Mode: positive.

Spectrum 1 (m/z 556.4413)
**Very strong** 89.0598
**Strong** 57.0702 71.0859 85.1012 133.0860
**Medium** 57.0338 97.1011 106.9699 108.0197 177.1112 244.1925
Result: [M+NH4]+ of C28H58O9; probably Octaethylene glycol monododecyl ether, CCCCCCCCCCCCOCCOCCOCCOCCOCCOCCOCCOCCO or a near isomer. Class: Organooxygen compounds. tR 396 s.
Ranked candidates for C28H58O9 [M+NH4]+: Octaethylene glycol monododecyl ether, CCCCCCCCCCCCOCCOCCOCCOCCOCCOCCOCCOCCO 73%; not listed 27%
Peak formulas, by exact mass: 177.1112 = C8H17O4+; 133.0860 = C6H13O3+; 97.1011 = C7H13+; 89.0598 = C4H9O2+; 85.1012 = C6H13+; 71.0859 = C5H11+; 57.0702 = C4H9+; 57.0338 = C3H5O+

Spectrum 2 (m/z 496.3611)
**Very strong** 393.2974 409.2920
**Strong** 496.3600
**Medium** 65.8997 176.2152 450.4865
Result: Ion formula probably C26H51NNaO6+. tR 398 s.
Peak formulas, by exact mass: 496.3600 = C26H51NNaO6+ precursor; 409.2920 = C22H42NaO5+ (loss of C4H9NO); 393.2974 = C22H42NaO4+

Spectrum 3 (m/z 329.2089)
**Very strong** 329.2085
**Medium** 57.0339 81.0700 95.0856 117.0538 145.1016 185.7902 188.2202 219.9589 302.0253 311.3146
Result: Ion formula probably C19H30NaO3+. A better scan would help confirm this. tR 401 s.
Ranked candidates for C19H30O3 [M+Na]+: CC12CC(O)C3C(CCC4CC(O)CCC43C)C1CCC2=O 21%; CC12CCC3C(CC(O)C4CC(O)CCC43C)C1CCC2=O 4%; not listed 75%
Peak formulas, by exact mass: 329.2085 = C19H30NaO3+ precursor; 145.1016 = C11H13+; 117.0538 = C5H9O3+; 95.0856 = C7H11+; 81.0700 = C6H9+; 57.0339 = C3H5O+

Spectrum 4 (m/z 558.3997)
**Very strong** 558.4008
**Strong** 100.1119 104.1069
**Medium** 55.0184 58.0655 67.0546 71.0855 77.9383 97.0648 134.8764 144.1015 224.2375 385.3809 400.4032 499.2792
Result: Ion formula probably C30H56NO8+. Another ion of the same compound would help confirm this. tR 405 s.
Peak formulas, by exact mass: 558.4008 = C30H56NO8+ precursor; 224.2375 = C15H30N+; 97.0648 = C6H9O+; 71.0855 = C5H11+; 67.0546 = C5H7+; 55.0184 = C3H3O+

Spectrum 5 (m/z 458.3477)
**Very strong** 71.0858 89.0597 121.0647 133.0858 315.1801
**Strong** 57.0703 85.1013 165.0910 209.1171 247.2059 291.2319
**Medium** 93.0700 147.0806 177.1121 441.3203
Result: [M+NH4]+ of C25H44O6; a weak lead is CCCCCCCCCc1ccc(OCCOCCOCCOCCOCCO)cc1 or something close to it. Class: Benzene and substituted derivatives. tR 414 s.
Ranked candidates for C25H44O6 [M+NH4]+: CCCCCCC(C)(C)c1ccc(OCCOCCOCCOCCOCCO)cc1 28%; CCCCCCCCCc1ccc(OCCOCCOCCOCCOCCO)cc1 14%; not listed 58%
Peak formulas, by exact mass: 441.3203 = C25H45O6+ (loss of NH3); 315.1801 = C16H27O6+; 247.2059 = C17H27O+; 209.1171 = C12H17O3+; 165.0910 = C10H13O2+; 147.0806 = C10H11O+; 121.0647 = C8H9O+; 93.0700 = C7H9+; 85.1013 = C6H13+; 71.0858 = C5H11+; 57.0703 = C4H9+

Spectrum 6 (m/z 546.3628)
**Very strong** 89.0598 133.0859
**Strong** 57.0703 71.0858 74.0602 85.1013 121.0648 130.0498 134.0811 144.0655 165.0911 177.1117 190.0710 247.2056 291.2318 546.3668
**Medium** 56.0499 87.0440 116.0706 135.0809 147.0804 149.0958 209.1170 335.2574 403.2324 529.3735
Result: Ion formula probably C28H52NO9+. tR 414 s.
Peak formulas, by exact mass: 546.3668 = C28H52NO9+ precursor; 403.2324 = C20H35O8+; 335.2574 = C21H35O3+; 291.2318 = C19H31O2+; 247.2056 = C17H27O+; 209.1170 = C12H17O3+; 190.0710 = C7H12NO5+; 177.1117 = C8H17O4+; 165.0911 = C10H13O2+; 149.0958 = C10H13O+; 147.0804 = C10H11O+; 135.0809 = C9H11O+; 133.0859 = C6H13O3+; 121.0648 = C8H9O+; 89.0598 = C4H9O2+; 87.0440 = C4H7O2+; 85.1013 = C6H13+; 71.0858 = C5H11+; 57.0703 = C4H9+

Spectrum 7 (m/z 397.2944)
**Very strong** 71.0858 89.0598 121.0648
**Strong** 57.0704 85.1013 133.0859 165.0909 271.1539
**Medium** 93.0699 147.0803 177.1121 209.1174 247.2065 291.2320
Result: [M+H]+ of C23H40O5; a weak lead is nonoxynol 4, CCCCCCCCCc1ccc(OCCOCCOCCOCCO)cc1 or something close to it. tR 415 s.
Ranked candidates for C23H40O5 [M+H]+: CCCCCCC(C)(C)c1ccc(OCCOCCOCCOCCO)cc1 17%; nonoxynol 4, CCCCCCCCCc1ccc(OCCOCCOCCOCCO)cc1 15%; not listed 68%
Peak formulas, by exact mass: 291.2320 = C19H31O2+; 271.1539 = C14H23O5+; 247.2065 = C17H27O+; 209.1174 = C12H17O3+; 165.0909 = C10H13O2+; 147.0803 = C10H11O+; 121.0648 = C8H9O+; 93.0699 = C7H9+; 85.1013 = C6H13+; 71.0858 = C5H11+; 57.0704 = C4H9+

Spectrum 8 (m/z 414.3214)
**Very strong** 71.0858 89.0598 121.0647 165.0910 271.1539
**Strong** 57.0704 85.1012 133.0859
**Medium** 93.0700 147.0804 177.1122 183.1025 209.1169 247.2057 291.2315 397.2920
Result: Likely formula C23H40O5 ([M+NH4]+, ion C23H44NO5+). tR 418 s.
Ranked candidates for C23H40O5 [M+NH4]+: CCCCCCC(C)(C)c1ccc(OCCOCCOCCOCCO)cc1 30%; not listed 70%
Peak formulas, by exact mass: 271.1539 = C14H23O5+; 209.1169 = C12H17O3+; 183.1025 = C10H15O3+; 165.0910 = C10H13O2+; 147.0804 = C10H11O+; 121.0647 = C8H9O+; 93.0700 = C7H9+; 85.1012 = C6H13+; 71.0858 = C5H11+; 57.0704 = C4H9+

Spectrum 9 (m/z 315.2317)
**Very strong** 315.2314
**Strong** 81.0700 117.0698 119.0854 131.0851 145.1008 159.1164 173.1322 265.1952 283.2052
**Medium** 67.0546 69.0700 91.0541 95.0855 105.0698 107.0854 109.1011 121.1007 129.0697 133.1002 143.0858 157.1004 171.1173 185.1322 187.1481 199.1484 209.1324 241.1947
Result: A weak lead: FA 20:5;O methyl ester, C21H32O3, [M+H-H2O]+. tR 425 s.
Peak formulas, by exact mass: 315.2314 = C21H31O2+ precursor; 283.2052 = C20H27O+ (loss of CH4O); 265.1952 = C20H25+ (loss of CH6O2); 241.1947 = C18H25+ (loss of C3H6O2); 199.1484 = C15H19+; 187.1481 = C14H19+; 185.1322 = C14H17+; 173.1322 = C13H17+; 171.1173 = C13H15+; 159.1164 = C12H15+; 157.1004 = C12H13+; 145.1008 = C11H13+; 143.0858 = C11H11+; 133.1002 = C10H13+; 131.0851 = C10H11+; 129.0697 = C10H9+; 121.1007 = C9H13+; 119.0854 = C9H11+; 117.0698 = C9H9+; 109.1011 = C8H13+; 107.0854 = C8H11+; 105.0698 = C8H9+; 95.0855 = C7H11+; 91.0541 = C7H7+; 81.0700 = C6H9+; 69.0700 = C5H9+; 67.0546 = C5H7+

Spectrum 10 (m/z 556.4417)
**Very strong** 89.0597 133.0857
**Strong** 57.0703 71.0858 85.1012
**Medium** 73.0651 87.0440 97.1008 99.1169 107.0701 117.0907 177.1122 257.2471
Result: [M+NH4]+ of C28H58O9; probably Octaethylene glycol monododecyl ether, CCCCCCCCCCCCOCCOCCOCCOCCOCCOCCOCCOCCO or a near isomer. Class: Organooxygen compounds. tR 425 s.
Ranked candidates for C28H58O9 [M+NH4]+: Octaethylene glycol monododecyl ether, CCCCCCCCCCCCOCCOCCOCCOCCOCCOCCOCCOCCO 74%; not listed 26%
Peak formulas, by exact mass: 257.2471 = C16H33O2+; 177.1122 = C8H17O4+; 133.0857 = C6H13O3+; 117.0907 = C6H13O2+; 107.0701 = C4H11O3+; 99.1169 = C7H15+; 97.1008 = C7H13+; 89.0597 = C4H9O2+; 87.0440 = C4H7O2+; 85.1012 = C6H13+; 73.0651 = C4H9O+; 71.0858 = C5H11+; 57.0703 = C4H9+

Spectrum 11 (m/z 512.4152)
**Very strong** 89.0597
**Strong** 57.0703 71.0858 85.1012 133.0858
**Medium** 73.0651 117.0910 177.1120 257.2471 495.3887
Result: [M+NH4]+ of C26H54O8; a weak lead is Dodecylheptaglycol, CCCCCCCCCCCCOCCOCCOCCOCCOCCOCCOCCO or something close to it. Class: Organooxygen compounds. tR 427 s.
Ranked candidates for C26H54O8 [M+NH4]+: Dodecylheptaglycol, CCCCCCCCCCCCOCCOCCOCCOCCOCCOCCOCCO 53%; not listed 47%
Peak formulas, by exact mass: 495.3887 = C26H55O8+ (loss of NH3); 257.2471 = C16H33O2+; 177.1120 = C8H17O4+; 133.0858 = C6H13O3+; 117.0910 = C6H13O2+; 89.0597 = C4H9O2+; 85.1012 = C6H13+; 73.0651 = C4H9O+; 71.0858 = C5H11+; 57.0703 = C4H9+

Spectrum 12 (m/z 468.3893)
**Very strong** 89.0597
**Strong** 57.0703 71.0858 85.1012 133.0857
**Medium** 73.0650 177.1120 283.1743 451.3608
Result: [M+NH4]+ of C24H50O7; a weak lead is Hexaethylene glycol monododecyl ether, CCCCCCCCCCCCOCCOCCOCCOCCOCCOCCO or something close to it. Class: Organooxygen compounds. tR 428 s.
Ranked candidates for C24H50O7 [M+NH4]+: Hexaethylene glycol monododecyl ether, CCCCCCCCCCCCOCCOCCOCCOCCOCCOCCO 57%; not listed 43%
Peak formulas, by exact mass: 283.1743 = C12H27O7+; 85.1012 = C6H13+; 73.0650 = C4H9O+; 71.0858 = C5H11+; 57.0703 = C4H9+

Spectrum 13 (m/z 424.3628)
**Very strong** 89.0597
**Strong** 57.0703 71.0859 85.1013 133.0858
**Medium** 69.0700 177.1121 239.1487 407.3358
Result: [M+NH4]+ of C22H46O6; a weak lead is Laureth-5, CCCCCCCCCCCCOCCOCCOCCOCCOCCO or something close to it. Class: Organooxygen compounds. tR 431 s.
Ranked candidates for C22H46O6 [M+NH4]+: Laureth-5, CCCCCCCCCCCCOCCOCCOCCOCCOCCO 62%; CCCCCC(C)CCCCCOCCOCCOCCOCCOCCO 7%; CCCCCCCCC(C)CCOCCOCCOCCOCCOCCO 6%; CCCCCCC(C)CCCCOCCOCCOCCOCCOCCO 3%; not listed 22%
Peak formulas, by exact mass: 407.3358 = C22H47O6+ (loss of NH3); 239.1487 = C10H23O6+; 85.1013 = C6H13+; 71.0859 = C5H11+; 69.0700 = C5H9+; 57.0703 = C4H9+

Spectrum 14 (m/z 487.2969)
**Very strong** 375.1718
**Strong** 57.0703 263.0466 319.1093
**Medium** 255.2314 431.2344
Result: [M+H]+ of C29H43O4P; best candidate, uncertain: CC(C)(C)c1cc2c(c(C(C)(C)C)c1)OP(=O)(O)Oc1c(cc(C(C)(C)C)cc1C(C)(C)C)C2. Class: Organic phosphoric acids and derivatives. tR 438 s.
Ranked candidates for C29H43O4P [M+H]+: CC(C)(C)c1cc2c(c(C(C)(C)C)c1)OP(=O)(O)Oc1c(cc(C(C)(C)C)cc1C(C)(C)C)C2 53%; CC(C)(C)c1ccc2c(C(C)(C)C)c1Cc1c(C(C)(C)C)ccc(c1C(C)(C)C)OP(=O)(O)O2 4%; COP1(=O)Oc2c(cc(C(C)(C)C)cc2C(C)(C)C)-c2cc(C(C)(C)C)cc(C(C)(C)C)c2O1 4%; CC(C)(C)c1cc2c(c(C(C)(C)C)c1)Cc1c(cc(C(C)(C)C)cc1C(C)(C)C)OP(=O)(O)O2 4%; not listed 35%
Peak formulas, by exact mass: 431.2344 = C25H36O4P+ (loss of C4H8); 375.1718 = C21H28O4P+; 319.1093 = C17H20O4P+; 263.0466 = C13H12O4P+; 57.0703 = C4H9+

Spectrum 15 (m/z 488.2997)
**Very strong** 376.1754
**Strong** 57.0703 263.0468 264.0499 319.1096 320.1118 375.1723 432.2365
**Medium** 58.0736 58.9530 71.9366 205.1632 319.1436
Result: Mass differences fit C4H8 to 432.2365. By mass alone: 57.0703 C4H9+. tR 439 s.

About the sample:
Source given for the study: environmental samples
MS platform: Q Exactive
Sample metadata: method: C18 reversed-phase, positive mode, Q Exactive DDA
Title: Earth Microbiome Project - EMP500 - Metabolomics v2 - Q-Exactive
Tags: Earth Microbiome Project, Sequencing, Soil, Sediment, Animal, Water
